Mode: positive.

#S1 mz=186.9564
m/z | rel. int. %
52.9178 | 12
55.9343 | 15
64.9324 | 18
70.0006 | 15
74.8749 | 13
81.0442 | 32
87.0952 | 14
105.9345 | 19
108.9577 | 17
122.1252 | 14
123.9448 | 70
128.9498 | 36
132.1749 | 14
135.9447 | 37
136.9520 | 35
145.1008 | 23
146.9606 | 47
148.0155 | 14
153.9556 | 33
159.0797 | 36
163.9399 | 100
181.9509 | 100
Reads as inorganic or metal-containing ion. (p = 0.80). Observed at 37 s.

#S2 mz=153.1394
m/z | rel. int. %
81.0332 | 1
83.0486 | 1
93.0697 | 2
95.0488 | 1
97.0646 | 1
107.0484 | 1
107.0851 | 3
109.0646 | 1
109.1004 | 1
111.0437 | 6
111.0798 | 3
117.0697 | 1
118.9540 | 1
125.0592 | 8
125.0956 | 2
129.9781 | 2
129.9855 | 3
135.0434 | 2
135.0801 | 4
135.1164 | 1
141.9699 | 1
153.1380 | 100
Fragments with one fitting formula: 109.1004 C8H13+, 107.0851 C8H11+, 93.0697 C7H9+. Observed at 39 s.

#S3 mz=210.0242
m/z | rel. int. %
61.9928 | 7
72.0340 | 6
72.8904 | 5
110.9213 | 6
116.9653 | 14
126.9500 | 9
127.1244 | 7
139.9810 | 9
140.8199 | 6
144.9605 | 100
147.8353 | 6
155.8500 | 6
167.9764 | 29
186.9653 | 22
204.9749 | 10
Reads as inorganic or metal-containing ion. (p = 0.80). Observed at 72 s.

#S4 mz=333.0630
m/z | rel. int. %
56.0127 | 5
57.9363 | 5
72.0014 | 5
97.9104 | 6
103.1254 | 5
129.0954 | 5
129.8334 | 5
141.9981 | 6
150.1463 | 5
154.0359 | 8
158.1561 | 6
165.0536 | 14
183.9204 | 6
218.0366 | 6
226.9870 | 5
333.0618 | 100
Likely Sulfadimethoxine, COc1cc(NS(=O)(=O)c2ccc(N)cc2)nc(OC)n1 (C12H14N4O4S, [M+Na]+). Class: Benzene and substituted derivatives. Another ion of the same compound would help confirm this. (p = 0.74). Observed at 320 s.
Peaks:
333.0618 = C12H14N4NaO4S+ precursor
165.0536 = C9H9O3+
154.0359 = C7H5N3Na+
56.0127 = C2H2NO+

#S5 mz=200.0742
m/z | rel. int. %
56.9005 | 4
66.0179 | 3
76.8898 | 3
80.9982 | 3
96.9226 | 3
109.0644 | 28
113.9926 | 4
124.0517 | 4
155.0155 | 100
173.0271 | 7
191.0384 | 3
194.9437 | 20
Composition C9H14NO2S+; not identified further. Class: Benzene and substituted derivatives. This scan alone may not settle the call. (p = 0.96). Observed at 372 s.
Peaks:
155.0155 = C7H7O2S+ (loss of C2H7N)
109.0644 = C7H9O+ (loss of C2H5NOS)

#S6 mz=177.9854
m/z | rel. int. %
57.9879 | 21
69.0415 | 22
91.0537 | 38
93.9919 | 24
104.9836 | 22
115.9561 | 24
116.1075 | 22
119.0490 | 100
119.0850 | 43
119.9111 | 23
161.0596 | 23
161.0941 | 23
Unknown. Observed at 398 s.

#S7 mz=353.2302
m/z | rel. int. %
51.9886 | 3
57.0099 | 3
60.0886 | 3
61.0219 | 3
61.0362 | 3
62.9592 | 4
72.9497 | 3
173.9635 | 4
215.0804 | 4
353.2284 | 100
Ion formula probably C20H33O5+. Another ion of the same compound would help confirm this. Observed at 479 s.

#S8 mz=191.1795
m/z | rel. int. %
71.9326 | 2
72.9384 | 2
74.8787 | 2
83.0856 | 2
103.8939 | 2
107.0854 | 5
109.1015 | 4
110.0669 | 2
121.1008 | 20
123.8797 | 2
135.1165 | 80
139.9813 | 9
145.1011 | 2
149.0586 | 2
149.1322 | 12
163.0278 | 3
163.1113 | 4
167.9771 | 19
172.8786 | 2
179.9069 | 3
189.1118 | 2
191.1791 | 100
Composition C14H23+; not identified further. This scan alone may not settle the call. (p = 0.97). Observed at 518 s.
Peaks:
191.1791 = C14H23+ precursor
149.1322 = C11H17+ (loss of C3H6)
135.1165 = C10H15+ (loss of C4H8)
121.1008 = C9H13+ (loss of C5H10)
109.1015 = C8H13+ (loss of C6H10)
107.0854 = C8H11+ (loss of C6H12)

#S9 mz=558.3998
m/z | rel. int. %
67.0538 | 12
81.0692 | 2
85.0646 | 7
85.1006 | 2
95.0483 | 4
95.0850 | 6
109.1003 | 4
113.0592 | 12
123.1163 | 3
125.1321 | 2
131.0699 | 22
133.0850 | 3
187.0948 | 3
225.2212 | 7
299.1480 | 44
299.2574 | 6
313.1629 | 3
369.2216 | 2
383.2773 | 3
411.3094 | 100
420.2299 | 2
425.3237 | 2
Ion formula probably C30H56NO8+. (p = 0.70). Observed at 654 s.
Peaks:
411.3094 = C24H43O5+
299.2574 = C18H35O3+
299.1480 = C15H23O6+
225.2212 = C15H29O+
131.0699 = C6H11O3+
113.0592 = C6H9O2+
95.0850 = C7H11+
85.0646 = C5H9O+
67.0538 = C5H7+

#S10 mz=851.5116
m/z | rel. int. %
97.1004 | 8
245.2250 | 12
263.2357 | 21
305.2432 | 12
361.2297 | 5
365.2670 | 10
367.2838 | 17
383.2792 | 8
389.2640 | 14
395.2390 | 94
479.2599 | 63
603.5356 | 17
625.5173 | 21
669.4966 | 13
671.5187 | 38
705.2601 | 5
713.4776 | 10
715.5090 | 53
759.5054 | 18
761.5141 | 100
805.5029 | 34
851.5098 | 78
Ion formula probably C44H76NaO14+. (p = 0.51). Observed at 667 s.
Peaks:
851.5098 = C44H76NaO14+ precursor
805.5029 = C43H74NaO12+ (loss of CH2O2)
759.5054 = C44H71O10+ (loss of H5NaO4)
603.5356 = C39H71O4+
389.2640 = C22H38NaO4+
383.2792 = C22H39O5+
367.2838 = C22H39O4+
305.2432 = C18H34NaO2+
263.2357 = C18H31O+
245.2250 = C18H29+
97.1004 = C7H13+

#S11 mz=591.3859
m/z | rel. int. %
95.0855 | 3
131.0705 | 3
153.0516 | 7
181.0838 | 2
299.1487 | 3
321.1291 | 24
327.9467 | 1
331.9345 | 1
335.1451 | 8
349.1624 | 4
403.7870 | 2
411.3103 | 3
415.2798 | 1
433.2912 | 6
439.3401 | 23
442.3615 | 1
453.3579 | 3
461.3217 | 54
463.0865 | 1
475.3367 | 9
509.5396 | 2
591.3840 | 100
Ion formula probably C32H56NaO8+. Observed at 670 s.
Peaks:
591.3840 = C32H56NaO8+ precursor
453.3579 = C27H49O5+
411.3103 = C24H43O5+
349.1624 = C17H26NaO6+
335.1451 = C16H24NaO6+
321.1291 = C15H22NaO6+
299.1487 = C15H23O6+
153.0516 = C6H10NaO3+
131.0705 = C6H11O3+
95.0855 = C7H11+

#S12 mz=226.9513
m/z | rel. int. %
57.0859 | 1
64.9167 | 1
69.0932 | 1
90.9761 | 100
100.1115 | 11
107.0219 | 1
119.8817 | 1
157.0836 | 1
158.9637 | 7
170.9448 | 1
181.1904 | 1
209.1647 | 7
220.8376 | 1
Reads as inorganic or metal-containing ion. (p = 0.80). Observed at 717 s.

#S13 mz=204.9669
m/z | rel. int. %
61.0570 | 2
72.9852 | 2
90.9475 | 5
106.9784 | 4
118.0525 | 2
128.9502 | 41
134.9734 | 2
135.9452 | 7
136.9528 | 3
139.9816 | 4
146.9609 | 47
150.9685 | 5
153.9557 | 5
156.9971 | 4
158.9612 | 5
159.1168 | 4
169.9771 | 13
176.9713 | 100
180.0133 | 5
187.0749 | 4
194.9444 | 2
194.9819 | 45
Reads as inorganic or metal-containing ion. (p = 0.80). Observed at 854 s.

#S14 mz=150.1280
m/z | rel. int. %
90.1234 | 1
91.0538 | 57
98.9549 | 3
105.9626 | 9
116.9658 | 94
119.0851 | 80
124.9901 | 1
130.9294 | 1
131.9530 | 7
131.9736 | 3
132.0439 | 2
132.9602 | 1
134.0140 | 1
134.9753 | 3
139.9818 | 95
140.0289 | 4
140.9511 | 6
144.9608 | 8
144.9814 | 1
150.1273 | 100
Composition C10H16N+; not identified further. Observed at 866 s.

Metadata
MS platform: LTQ Orbitrap Elite
Run type: blank
Study: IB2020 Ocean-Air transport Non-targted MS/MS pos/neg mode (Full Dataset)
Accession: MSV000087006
